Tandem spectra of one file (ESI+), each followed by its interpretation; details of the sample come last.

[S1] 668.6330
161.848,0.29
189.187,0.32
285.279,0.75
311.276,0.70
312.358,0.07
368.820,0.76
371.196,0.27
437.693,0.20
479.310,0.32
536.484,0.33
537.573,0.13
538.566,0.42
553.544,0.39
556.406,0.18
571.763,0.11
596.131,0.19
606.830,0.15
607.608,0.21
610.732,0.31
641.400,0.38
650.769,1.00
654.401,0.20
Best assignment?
Composition C45H82NO2+; not identified further. A better scan would help confirm this. Retention time: 1726 s.

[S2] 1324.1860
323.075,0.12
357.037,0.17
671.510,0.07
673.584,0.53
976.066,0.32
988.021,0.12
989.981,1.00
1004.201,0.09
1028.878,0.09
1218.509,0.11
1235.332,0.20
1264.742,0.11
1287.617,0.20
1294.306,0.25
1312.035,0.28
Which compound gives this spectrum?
Ion formula probably C90H156NaO4+. Another ion of the same compound would help confirm this. Retention time: 1727 s.

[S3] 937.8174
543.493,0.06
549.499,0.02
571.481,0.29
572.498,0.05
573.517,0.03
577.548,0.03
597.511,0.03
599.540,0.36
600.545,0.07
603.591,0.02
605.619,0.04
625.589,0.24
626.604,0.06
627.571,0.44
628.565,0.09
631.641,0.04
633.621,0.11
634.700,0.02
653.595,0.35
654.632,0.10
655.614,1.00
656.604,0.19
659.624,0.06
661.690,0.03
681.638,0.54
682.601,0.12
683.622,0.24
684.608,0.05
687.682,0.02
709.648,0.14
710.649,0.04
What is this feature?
Ion formula probably C61H109O6+. Another ion of the same compound would help confirm this. Retention time: 1727 s.

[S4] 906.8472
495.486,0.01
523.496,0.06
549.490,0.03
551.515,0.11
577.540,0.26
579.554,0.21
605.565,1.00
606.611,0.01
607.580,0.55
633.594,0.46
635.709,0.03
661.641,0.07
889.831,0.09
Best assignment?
Composition C57H112NO6+; not identified further. Retention time: 1729 s.

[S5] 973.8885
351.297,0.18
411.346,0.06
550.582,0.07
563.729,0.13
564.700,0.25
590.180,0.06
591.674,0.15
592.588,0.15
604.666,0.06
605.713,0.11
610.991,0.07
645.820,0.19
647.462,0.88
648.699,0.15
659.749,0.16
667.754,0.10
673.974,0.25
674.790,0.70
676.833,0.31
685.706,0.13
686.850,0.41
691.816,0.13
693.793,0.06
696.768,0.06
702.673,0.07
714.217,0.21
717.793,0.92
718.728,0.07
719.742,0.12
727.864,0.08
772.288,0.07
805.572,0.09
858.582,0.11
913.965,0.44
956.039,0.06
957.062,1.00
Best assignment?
Ion formula probably C61H117N2O6+. Another ion of the same compound would help confirm this. Retention time: 1730 s.

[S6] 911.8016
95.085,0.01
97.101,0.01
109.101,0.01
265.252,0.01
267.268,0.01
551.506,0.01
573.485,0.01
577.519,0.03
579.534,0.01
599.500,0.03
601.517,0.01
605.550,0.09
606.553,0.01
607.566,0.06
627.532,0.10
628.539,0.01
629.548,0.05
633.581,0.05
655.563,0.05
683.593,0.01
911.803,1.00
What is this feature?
C57H108NaO6+; most likely C57H108O6 as [M+Na]+. No structure assigned. Class: Glycerolipids. Retention time: 1730 s.
Peak assignments: 911.803: precursor | 683.593: C43H80NaO4+ | 655.563: C41H76NaO4+ | 627.532: C39H72NaO4+ | 607.566: C39H75O4+ | 605.550: C39H73O4+ | 599.500: C37H68NaO4+ | 267.268: C18H35O+ | 265.252: C18H33O+ | 109.101: C8H13+ | 97.101: C7H13+ | 95.085: C7H11+

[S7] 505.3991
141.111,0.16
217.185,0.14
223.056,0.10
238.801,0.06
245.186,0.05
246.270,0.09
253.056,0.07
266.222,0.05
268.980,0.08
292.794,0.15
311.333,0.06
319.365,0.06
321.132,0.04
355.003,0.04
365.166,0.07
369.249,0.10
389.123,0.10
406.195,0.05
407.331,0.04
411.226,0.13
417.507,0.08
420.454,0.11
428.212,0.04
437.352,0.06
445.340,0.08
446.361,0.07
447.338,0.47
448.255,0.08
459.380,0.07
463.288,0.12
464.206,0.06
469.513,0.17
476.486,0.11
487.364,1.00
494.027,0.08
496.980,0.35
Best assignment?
Ion formula probably C30H53N2O4+. A better scan would help confirm this. Retention time: 1739 s.

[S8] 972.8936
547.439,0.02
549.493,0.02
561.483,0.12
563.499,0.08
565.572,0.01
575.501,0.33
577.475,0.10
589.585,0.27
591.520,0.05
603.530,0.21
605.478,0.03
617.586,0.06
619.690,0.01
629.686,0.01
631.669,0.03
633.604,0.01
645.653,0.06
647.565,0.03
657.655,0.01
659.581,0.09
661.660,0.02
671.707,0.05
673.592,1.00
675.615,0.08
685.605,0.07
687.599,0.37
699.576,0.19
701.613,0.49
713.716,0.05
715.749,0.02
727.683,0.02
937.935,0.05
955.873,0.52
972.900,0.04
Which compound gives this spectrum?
Composition C62H118NO6+; not identified further. Retention time: 1740 s.

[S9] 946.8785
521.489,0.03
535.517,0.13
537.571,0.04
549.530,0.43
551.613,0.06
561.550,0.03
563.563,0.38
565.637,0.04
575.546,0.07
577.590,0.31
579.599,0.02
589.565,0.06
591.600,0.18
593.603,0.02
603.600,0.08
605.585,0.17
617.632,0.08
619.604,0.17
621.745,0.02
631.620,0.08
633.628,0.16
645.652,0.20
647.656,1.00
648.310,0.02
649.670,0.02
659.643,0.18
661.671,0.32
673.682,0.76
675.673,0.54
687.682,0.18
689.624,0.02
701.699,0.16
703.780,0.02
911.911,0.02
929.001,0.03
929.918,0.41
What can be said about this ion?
Ion formula probably C60H116NO6+. Retention time: 1741 s.
Peak assignments: 673.682: C46H89O2+ | 645.652: C44H85O2+ | 619.604: C41H79O3+ | 605.585: C40H77O3+ | 577.590: C39H77O2+ | 551.613: C38H79O+

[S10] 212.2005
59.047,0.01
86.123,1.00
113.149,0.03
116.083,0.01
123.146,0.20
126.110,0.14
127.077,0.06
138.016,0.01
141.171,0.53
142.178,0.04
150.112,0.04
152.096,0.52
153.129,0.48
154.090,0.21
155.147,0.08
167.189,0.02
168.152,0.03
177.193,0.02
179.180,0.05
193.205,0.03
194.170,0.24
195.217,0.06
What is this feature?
Ion formula probably C13H26NO+. A better scan would help confirm this. Some main peaks are unassigned, so the spectrum may be mixed. Retention time: 1747 s.

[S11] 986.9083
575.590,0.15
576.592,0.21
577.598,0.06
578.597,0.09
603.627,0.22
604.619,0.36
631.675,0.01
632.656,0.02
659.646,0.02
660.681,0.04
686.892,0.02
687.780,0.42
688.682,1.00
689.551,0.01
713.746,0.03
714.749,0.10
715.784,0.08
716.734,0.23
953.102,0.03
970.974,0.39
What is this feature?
Ion formula probably C63H120NO6+. Retention time: 1749 s.

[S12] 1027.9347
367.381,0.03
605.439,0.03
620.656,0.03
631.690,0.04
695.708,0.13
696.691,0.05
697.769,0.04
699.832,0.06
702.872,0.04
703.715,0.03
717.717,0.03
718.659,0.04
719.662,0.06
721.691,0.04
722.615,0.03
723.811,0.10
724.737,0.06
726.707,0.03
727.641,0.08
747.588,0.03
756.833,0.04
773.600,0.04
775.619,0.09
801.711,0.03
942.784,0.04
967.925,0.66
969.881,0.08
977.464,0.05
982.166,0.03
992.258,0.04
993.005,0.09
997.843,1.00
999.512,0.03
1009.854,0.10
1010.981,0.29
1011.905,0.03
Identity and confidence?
Ion formula probably C65H123N2O6+. Another ion of the same compound would help confirm this. Retention time: 1752 s.

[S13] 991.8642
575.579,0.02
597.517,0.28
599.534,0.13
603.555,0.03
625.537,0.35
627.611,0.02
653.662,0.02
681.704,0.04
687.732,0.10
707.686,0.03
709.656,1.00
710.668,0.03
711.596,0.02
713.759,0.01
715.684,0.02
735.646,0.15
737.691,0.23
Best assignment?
Composition C63H116NaO6+; not identified further. A better scan would help confirm this. Retention time: 1752 s.

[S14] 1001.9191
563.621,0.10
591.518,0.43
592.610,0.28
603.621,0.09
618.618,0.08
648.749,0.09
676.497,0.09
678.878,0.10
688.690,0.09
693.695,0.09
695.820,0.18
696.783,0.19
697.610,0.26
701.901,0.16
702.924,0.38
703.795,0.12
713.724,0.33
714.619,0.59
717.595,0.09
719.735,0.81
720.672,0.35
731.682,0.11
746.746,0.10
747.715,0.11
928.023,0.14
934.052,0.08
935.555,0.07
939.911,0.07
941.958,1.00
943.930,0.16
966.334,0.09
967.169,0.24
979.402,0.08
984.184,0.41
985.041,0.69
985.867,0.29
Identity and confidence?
Composition C63H121N2O6+; not identified further. Another ion of the same compound would help confirm this. Retention time: 1754 s.

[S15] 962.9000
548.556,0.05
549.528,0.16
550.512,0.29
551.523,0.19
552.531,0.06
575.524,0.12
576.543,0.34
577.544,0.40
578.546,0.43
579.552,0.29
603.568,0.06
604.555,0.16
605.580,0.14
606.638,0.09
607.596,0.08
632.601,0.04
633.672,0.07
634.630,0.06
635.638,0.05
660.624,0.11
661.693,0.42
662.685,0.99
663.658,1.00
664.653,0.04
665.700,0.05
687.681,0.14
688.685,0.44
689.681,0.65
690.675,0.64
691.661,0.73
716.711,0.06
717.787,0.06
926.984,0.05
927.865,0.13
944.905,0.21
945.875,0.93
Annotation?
Composition C61H118NO6+; not identified further. What was isolated is the M+2 isotope of that ion. Retention time: 1759 s.

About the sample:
Species: Homo sapiens
Instrument: LTQ Orbitrap Velos
Method: positive ion mode lipidomics, LC-MS/MS
Time: 48 h post infection
Strain: Huh7 cell line
Material: cultured cells (lipid extract)
Treatment: mock infection
Title: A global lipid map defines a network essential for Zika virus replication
Tags: lipidomics, Zika virus
MassIVE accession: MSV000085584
